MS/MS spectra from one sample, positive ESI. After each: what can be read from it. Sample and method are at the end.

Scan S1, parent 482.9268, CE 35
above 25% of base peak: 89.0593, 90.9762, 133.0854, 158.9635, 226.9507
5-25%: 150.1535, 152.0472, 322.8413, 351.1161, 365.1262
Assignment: Likely inorganic or metal-containing ion. The spectrum may be mixed. It comes off at 576 s.

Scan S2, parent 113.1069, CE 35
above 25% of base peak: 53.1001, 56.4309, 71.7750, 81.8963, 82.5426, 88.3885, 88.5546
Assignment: Tentative composition C6H13N2+. May be an in-source fragment. Much of the strong signal is not assigned to this ion. It comes off at 636 s.

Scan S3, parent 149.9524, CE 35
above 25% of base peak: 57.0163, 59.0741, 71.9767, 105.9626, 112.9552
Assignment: Likely inorganic or metal-containing ion. It comes off at 677 s.

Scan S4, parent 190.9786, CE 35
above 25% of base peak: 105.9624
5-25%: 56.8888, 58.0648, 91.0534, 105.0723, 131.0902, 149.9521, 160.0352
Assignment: Likely inorganic or metal-containing ion. It comes off at 685 s.

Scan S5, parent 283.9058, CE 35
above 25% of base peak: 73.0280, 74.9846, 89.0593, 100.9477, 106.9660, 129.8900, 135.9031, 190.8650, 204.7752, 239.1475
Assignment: Likely inorganic or metal-containing ion. It comes off at 757 s.

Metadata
Organism or sample type: Homo sapiens
Acquired on: Obitrap ID-X Tribrid
Sample metadata: time: 2-10 days (fresh, pre-placement); decomposition stage: Fresh; clinical group: deceased body donor; method: HILIC, positive ESI, metabolomics; material: tibial bone
Study: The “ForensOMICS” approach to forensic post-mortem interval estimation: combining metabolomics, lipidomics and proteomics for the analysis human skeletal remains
